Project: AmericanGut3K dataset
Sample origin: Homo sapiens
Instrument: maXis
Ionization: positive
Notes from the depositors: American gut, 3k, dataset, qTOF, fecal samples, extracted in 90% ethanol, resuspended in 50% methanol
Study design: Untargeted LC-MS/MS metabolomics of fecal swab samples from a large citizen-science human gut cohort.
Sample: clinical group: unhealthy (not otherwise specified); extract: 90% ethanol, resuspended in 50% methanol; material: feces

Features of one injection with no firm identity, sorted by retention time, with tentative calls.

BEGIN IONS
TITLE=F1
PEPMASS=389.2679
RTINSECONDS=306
145.1006 19 C11H13+
147.1163 29 C11H15+
157.0988 9
171.1180 13
197.1277 9
199.1488 13 C15H19+
213.1661 15
325.2519 49 C23H33O+
326.2547 17
335.2399 10
353.2477 32 C24H33O2+
371.2580 100 C24H35O3+
372.2627 23
389.2698 17 precursor
END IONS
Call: Tentatively 3,12-Diketocholanic acid, CC(CCC(=O)O)C1CCC2C3CCC4CC(=O)CCC4(C)C3CC(=O)C12C or a related isomer (C24H36O4, [M+H]+). Likely class: Steroids and steroid derivatives. Confidence 0.50.
Candidates for C24H36O4 [M+H]+, with the chance of each: 3,12-Diketocholanic acid, CC(CCC(=O)O)C1CCC2C3CCC4CC(=O)CCC4(C)C3CC(=O)C12C (0.32); 7,12-Dioxo-5beta-cholan-24-oic acid, CC(CCC(=O)O)C1CCC2C3C(=O)CC4CCCCC4(C)C3CC(=O)C12C (0.05); other (0.63)

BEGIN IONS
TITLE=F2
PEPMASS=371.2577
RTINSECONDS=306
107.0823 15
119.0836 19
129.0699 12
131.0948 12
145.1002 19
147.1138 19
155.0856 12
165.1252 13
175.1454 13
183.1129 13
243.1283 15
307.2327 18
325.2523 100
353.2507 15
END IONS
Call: The ion is C24H35O3+.

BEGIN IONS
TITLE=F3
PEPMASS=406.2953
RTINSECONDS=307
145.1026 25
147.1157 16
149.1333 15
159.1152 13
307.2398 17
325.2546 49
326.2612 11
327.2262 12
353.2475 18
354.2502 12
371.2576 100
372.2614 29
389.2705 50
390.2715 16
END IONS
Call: The ion is C24H40NO4+. A better scan would help confirm this.

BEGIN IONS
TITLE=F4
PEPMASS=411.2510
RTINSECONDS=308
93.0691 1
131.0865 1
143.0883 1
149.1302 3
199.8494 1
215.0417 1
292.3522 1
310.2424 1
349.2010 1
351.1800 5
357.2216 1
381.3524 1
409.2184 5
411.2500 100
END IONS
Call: Tentative composition C24H36NaO4+. A better scan would help confirm this.

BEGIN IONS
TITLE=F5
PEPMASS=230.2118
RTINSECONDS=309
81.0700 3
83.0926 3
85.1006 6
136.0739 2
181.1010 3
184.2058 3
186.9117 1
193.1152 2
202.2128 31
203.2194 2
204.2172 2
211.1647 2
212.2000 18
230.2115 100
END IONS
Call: The ion is C13H28NO2+. A better scan would help confirm this.

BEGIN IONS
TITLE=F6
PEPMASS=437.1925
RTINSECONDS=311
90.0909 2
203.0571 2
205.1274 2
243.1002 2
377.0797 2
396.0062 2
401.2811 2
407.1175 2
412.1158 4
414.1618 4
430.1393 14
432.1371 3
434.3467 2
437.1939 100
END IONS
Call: Tentative composition C24H30NaO6+.

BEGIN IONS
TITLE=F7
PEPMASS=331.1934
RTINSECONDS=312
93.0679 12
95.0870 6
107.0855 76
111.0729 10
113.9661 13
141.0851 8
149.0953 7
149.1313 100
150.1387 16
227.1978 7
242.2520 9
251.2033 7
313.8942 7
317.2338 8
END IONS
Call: By mass alone: 149.1313 C11H17+, 107.0855 C8H11+. No confident formula. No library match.

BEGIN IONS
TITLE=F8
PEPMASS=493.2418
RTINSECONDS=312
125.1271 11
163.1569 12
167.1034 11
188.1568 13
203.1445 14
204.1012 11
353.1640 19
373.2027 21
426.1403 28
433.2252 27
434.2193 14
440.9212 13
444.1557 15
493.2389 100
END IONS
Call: Tentative composition C24H38NaO9+. A better scan would help confirm this.

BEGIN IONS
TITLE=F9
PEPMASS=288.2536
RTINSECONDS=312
85.0668 3
88.0749 26 C4H10NO+
95.0858 3
106.0859 100 C4H12NO2+
107.0884 7
123.1171 5 C9H15+
183.1730 2
216.0956 3
227.2021 20
228.2098 3
242.2495 3
247.8973 3
270.2354 7
288.2538 72 precursor
END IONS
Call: Tentatively CCCCCCCCCCCCCNC(CO)C(=O)O or a related isomer (C16H33NO3, [M+H]+). A better scan would help confirm this. Confidence 0.69.
Candidates for C16H33NO3 [M+H]+, with the chance of each: CCCCCCCCCCCCCNC(CO)C(=O)O (0.09); 2-(dodecylamino)-4-hydroxybutanoic acid, CCCCCCCCCCCCNC(CCO)C(=O)O (0.06); other (0.85)

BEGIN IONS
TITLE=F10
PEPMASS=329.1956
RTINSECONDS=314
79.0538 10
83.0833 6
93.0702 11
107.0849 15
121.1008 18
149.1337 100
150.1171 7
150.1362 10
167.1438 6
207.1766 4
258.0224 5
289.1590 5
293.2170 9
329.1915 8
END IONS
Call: The ion is C17H29O6+. A better scan would help confirm this.

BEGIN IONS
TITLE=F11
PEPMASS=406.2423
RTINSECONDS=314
91.0527 3
93.0707 7
107.0849 9 C8H11+
121.1010 4 C9H13+
149.1328 100 C11H17+
189.1647 5
199.0222 4
209.1516 14
267.1959 3
269.1786 15
283.2625 3
327.2239 5
329.1941 55 C17H29O6+
330.1995 6
END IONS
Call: Tentative composition C19H36NO8+. A better scan would help confirm this. Confidence 0.81.

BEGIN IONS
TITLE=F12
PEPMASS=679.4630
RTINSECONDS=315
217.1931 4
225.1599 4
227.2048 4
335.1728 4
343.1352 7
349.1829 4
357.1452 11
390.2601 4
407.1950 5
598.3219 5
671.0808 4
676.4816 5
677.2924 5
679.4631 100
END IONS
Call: Tentative composition C33H68NaO12+. This ion alone may not settle the call.

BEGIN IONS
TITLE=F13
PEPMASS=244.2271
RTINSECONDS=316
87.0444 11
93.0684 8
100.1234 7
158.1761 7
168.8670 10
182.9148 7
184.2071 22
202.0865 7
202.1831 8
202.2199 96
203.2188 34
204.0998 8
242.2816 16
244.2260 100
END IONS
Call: The ion is C14H30NO2+. A better scan would help confirm this.

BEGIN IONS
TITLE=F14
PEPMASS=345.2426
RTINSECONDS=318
97.0640 11 C6H9O+
98.0676 2
109.0643 20 C7H9O+
133.0993 2
253.1954 4 C19H25+
269.1915 2
271.2063 7 C19H27O+
281.2223 2
299.2336 4
300.2404 2
309.2273 2
327.2317 4 C22H31O2+
343.1302 2
345.2425 100 precursor
END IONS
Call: Tentatively 3-oxo-23,24-bisnor-4-cholenoate, CC(C(=O)O)C1CCC2C3CCC4=CC(=O)CCC4(C)C3CCC12C (C22H32O3, [M+H]+). Likely class: Steroids and steroid derivatives. Confidence 0.54.
Candidates for C22H32O3 [M+H]+, with the chance of each: 3-oxo-23,24-bisnor-4-cholenoate, CC(C(=O)O)C1CCC2C3CCC4=CC(=O)CCC4(C)C3CCC12C (0.54); CC(O)(C=O)C1CCC2C3CCC4=CC(=O)CCC4(C)C3CCC21C (0.06); Testosterone propionate, CCC(=O)OC1CCC2C3CC=C4CC(=O)CCC4(C)C3CCC12C (0.04); other (0.36)

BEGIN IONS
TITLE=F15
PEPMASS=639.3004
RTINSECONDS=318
157.0990 14
171.1164 17 C13H15+
199.1475 23 C15H19+
257.1895 13 C18H25O+
269.2089 15
270.2119 14
401.1948 20 C21H30NaO6+
519.2379 15 C22H40NaO12+
521.2350 23
556.8258 12
579.2760 54 C28H44NaO11+
580.2649 20
582.2589 16
639.2984 100 precursor
END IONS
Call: Tentative composition C30H48NaO13+. A better scan would help confirm this. Confidence 0.75.

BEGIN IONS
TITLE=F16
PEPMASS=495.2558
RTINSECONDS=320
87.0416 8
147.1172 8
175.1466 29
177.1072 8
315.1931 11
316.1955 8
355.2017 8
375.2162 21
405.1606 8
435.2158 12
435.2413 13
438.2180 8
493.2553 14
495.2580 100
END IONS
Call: Tentative composition C24H40NaO9+. A better scan would help confirm this.

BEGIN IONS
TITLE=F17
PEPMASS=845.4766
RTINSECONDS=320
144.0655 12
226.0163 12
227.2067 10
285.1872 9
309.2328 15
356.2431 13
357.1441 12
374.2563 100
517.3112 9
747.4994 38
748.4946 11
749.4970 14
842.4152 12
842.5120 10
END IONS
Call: Mass differences fit H3PO4 to 747.4994. By mass alone: 144.0655 C6H10NO3+. No confident formula. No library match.

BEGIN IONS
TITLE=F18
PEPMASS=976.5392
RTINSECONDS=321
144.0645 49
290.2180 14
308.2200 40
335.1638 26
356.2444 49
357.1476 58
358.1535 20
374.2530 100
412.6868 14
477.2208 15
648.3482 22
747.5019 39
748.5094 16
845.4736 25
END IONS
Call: By mass alone: 144.0645 C6H10NO3+. No confident formula. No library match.

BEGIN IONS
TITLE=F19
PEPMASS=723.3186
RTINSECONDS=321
227.0729 14
282.1907 18
357.1421 20
357.2764 84
358.2807 23
375.2906 19 C24H39O3+
410.3260 21
415.2826 66
433.2946 22 C26H41O5+
603.2738 17 C30H44NaO11+
663.2936 26 C32H48NaO13+
666.3126 21
721.4396 16
723.3185 100 precursor
END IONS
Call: Tentative composition C34H52NaO15+. A better scan would help confirm this. Confidence 0.79.

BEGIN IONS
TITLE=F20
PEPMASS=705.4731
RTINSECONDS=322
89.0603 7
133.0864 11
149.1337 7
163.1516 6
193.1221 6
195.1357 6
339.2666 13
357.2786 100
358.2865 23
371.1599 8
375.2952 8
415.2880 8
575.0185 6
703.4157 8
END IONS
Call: By mass alone: 133.0864 C6H13O3+, 89.0603 C4H9O2+. No confident formula. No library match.

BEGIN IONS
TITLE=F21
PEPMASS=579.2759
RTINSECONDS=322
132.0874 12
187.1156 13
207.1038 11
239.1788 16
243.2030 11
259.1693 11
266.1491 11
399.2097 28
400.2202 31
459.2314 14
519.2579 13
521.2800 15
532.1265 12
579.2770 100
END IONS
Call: Tentative composition C28H44NaO11+. A better scan would help confirm this.

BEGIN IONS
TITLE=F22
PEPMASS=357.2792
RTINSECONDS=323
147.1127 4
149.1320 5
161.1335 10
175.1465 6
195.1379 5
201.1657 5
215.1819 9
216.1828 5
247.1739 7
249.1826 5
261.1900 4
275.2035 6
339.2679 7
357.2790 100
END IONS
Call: The ion is C24H37O2+.

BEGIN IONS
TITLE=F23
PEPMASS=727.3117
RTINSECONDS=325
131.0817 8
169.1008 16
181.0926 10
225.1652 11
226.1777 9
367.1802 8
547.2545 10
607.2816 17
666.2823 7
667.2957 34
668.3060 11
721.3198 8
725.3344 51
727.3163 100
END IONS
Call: Tentative composition C33H52NaO16+. This ion alone may not settle the call.

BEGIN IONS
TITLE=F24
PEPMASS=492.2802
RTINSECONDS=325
119.0851 14 C9H11+
131.0830 3
133.0978 5
147.1174 5 C11H15+
175.1479 100 C13H19+
176.1505 15
293.2075 3
295.1929 4
355.2113 8 C19H31O6+
415.2317 41 C21H35O8+
416.2331 12
426.1394 5
437.2166 4
444.1485 6
END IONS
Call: C23H42NO10+; most likely C23H38O10 as [M+NH4]+. No structure assigned. Likely class: Carboxylic acids and derivatives. Confidence 0.85.
Candidates for C23H38O10 [M+NH4]+, with the chance of each: (4,6,7,9-tetraacetyloxy-5-propyldecan-2-yl) acetate, CCCC(C(CC(C)OC(C)=O)OC(C)=O)C(OC(C)=O)C(CC(C)OC(C)=O)OC(C)=O (0.09); CCCC(CC(CC(CC(CC(C)OC(C)=O)OC(C)=O)OC(C)=O)OC(C)=O)OC(C)=O (in silico) (0.05); other (0.86)

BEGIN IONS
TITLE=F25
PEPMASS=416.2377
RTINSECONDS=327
91.0534 8 C7H7+
105.0713 12
119.0847 48 C9H11+
120.0916 11
133.1006 22 C10H13+
135.1086 8
175.1467 100 C13H19+
176.1501 15
203.1804 14
305.9619 7
336.2278 6
373.1552 7
413.2209 9
414.2333 8
END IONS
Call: C23H34N3O2S+; most likely C23H33N3O2S as [M+H]+. No structure assigned. A better scan would help confirm this. Confidence 0.76.
Candidates for C23H33N3O2S [M+H]+, with the chance of each: Cc1cc(C(C)(C)C)cc(C)c1CN1CCN(c2ccc(S(N)(=O)=O)cc2)CC1 (0.11); other (0.89)

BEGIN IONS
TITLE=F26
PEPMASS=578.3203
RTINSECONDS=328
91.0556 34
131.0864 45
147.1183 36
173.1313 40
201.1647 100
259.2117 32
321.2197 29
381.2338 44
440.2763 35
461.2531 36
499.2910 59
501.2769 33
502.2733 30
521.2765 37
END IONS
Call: Tentative composition C27H48NO12+. A better scan would help confirm this.

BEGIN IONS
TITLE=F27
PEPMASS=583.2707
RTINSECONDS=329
87.0465 8
131.0846 7 C10H11+
155.0096 8
171.1377 33 C10H19O2+
201.1619 13
261.1840 8 C17H25O2+
343.1934 10 C14H31O9+
401.2307 8
403.2091 21 C21H32NaO6+
461.2545 12 C26H37O7+
521.2766 22
523.2518 41
581.2940 100
583.2719 94 precursor
END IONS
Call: Tentative composition C27H44NaO12+. A better scan would help confirm this. Confidence 0.81.

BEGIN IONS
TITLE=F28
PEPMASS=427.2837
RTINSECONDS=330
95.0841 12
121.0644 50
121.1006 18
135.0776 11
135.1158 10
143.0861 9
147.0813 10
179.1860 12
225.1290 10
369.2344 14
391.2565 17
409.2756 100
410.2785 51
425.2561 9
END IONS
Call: Tentative composition C27H39O4+. A better scan would help confirm this.

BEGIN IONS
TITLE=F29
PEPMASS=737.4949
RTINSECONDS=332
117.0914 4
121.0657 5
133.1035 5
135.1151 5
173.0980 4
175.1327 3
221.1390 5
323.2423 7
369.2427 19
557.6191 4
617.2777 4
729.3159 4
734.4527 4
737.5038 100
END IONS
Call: By mass alone: 117.0914 C6H13O2+. No confident formula. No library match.
